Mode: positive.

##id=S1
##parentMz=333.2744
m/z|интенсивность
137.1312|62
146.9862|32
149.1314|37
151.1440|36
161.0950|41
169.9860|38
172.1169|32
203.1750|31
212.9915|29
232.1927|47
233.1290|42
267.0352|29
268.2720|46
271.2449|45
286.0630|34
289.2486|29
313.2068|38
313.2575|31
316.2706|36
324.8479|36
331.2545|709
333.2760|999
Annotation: The ion is C20H38NaO2+. Another ion of the same compound would help confirm this. It comes off at 67 s.

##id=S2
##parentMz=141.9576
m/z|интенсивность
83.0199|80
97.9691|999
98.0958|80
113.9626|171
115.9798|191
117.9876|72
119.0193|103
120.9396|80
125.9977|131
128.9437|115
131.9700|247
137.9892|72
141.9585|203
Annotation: Likely inorganic or metal-containing ion. It comes off at 67 s.

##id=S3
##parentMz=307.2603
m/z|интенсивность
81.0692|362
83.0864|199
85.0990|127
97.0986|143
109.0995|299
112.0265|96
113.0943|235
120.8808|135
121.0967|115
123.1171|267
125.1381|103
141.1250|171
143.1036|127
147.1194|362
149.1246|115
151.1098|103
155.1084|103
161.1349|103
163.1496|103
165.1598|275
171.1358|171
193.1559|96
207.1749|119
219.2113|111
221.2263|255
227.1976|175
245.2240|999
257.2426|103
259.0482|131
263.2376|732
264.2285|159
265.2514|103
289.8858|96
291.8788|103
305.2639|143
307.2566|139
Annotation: Best ion formula, uncertain: C20H35O2+. It comes off at 68 s.
Peaks: 81.0692 C6H9+; 83.0864 C6H11+; 109.0995 C8H13+; 113.0943 C7H13O+; 123.1171 C9H15+; 163.1496 C12H19+; 207.1749 C14H23O+; 219.2113 C16H27+; 221.2263 C16H29+; 245.2240 C18H29+; 263.2376 C18H31O+; 265.2514 C18H33O+

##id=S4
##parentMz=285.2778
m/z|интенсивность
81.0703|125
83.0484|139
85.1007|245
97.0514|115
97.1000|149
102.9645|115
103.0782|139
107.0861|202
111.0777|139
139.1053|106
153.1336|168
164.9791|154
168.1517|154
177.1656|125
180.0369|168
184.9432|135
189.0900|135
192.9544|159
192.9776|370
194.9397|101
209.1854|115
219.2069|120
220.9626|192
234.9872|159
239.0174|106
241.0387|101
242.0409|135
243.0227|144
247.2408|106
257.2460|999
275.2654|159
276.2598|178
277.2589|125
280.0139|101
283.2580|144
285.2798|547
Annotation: [M+H]+ of C18H36O2; a weak lead is ethyl hexadecanoate, CCCCCCCCCCCCCCCC(=O)OCC or something close to it. Some main peaks are unassigned, so the spectrum may be mixed. It comes off at 75 s.

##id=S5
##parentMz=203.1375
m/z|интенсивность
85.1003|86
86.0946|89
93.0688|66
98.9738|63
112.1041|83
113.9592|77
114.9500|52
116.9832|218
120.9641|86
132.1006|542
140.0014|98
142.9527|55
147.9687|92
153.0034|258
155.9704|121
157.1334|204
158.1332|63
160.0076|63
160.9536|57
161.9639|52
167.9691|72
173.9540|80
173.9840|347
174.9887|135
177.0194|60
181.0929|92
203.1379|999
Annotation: The ion is C9H19N2O3+. This scan alone may not settle the call. It comes off at 77 s.

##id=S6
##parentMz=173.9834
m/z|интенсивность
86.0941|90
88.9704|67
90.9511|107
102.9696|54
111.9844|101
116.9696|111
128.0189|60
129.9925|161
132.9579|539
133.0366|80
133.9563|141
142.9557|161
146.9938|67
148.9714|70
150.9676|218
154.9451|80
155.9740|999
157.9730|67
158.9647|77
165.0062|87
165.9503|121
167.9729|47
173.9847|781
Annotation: Likely inorganic or metal-containing ion. It comes off at 85 s.

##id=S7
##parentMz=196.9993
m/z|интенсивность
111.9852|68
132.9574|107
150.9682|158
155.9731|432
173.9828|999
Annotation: Likely inorganic or metal-containing ion. It comes off at 85 s.

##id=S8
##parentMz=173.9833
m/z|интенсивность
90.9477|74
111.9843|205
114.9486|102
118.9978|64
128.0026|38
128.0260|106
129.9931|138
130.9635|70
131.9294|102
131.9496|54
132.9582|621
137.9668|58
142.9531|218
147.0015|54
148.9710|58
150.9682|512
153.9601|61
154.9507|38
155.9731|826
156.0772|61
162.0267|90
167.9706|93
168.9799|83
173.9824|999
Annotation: Likely inorganic or metal-containing ion. It comes off at 86 s.

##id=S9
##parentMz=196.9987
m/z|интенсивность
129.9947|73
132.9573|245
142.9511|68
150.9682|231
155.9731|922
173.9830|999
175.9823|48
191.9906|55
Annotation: Likely inorganic or metal-containing ion. It comes off at 86 s.

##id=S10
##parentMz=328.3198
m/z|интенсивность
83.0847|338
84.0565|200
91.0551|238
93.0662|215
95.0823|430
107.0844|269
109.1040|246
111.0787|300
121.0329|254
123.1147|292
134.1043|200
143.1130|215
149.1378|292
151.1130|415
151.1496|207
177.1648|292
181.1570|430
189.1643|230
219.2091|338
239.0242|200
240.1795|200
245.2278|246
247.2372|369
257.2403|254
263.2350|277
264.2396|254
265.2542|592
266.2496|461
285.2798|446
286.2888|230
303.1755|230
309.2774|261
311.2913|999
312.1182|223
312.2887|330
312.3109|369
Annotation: Best ion formula, uncertain: C20H42NO2+. Some main peaks are unassigned, so the spectrum may be mixed. It comes off at 87 s.

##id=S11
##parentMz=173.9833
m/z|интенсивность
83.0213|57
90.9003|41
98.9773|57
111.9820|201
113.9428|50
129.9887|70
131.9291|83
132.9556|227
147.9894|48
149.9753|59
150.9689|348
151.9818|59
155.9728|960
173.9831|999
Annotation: Likely inorganic or metal-containing ion. It comes off at 87 s.

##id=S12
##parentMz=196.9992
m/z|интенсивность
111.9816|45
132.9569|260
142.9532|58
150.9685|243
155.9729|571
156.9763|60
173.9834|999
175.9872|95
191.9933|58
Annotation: Likely inorganic or metal-containing ion. It comes off at 87 s.

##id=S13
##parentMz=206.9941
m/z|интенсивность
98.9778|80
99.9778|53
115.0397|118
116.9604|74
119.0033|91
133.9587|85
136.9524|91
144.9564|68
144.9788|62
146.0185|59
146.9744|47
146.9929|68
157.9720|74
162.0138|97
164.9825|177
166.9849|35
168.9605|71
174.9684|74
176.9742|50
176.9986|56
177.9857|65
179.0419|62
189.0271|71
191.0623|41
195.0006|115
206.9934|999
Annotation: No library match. Formula: undetermined. Losses from the precursor: CH4O to 174.9684, C2H2O to 164.9825, C2H4O2 to 146.9744. It comes off at 88 s.

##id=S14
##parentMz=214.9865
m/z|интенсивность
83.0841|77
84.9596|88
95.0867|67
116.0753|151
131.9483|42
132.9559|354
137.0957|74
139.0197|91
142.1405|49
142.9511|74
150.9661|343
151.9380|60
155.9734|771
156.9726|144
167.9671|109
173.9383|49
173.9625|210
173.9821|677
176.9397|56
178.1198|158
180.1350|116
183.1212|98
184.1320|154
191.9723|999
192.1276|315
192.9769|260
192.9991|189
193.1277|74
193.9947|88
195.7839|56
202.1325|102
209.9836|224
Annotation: Likely inorganic or metal-containing ion. This scan alone may not settle the call. It comes off at 90 s.

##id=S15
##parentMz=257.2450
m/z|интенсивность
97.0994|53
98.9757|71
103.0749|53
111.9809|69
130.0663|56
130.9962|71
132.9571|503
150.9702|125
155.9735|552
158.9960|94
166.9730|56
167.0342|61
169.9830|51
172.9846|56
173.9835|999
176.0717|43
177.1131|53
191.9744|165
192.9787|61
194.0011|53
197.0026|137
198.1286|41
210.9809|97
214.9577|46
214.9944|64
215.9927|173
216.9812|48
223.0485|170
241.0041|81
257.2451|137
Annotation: Best ion formula, uncertain: C16H33O2+. Possibly formed in the source. Some main peaks are unassigned, so the spectrum may be mixed. It comes off at 91 s.

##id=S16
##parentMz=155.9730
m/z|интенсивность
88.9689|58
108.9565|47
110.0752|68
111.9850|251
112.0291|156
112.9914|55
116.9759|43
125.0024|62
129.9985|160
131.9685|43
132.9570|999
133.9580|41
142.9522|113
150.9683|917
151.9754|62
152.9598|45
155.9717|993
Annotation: Likely inorganic or metal-containing ion. It comes off at 92 s.

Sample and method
Source: Mus musculus
MS platform: maXis
Preparation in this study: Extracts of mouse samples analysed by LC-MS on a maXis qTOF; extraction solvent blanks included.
Sample: genotype: wild type; model: MUP-uPA
Project: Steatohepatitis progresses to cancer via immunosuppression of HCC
Tags: HCC, NAFLD, NASH
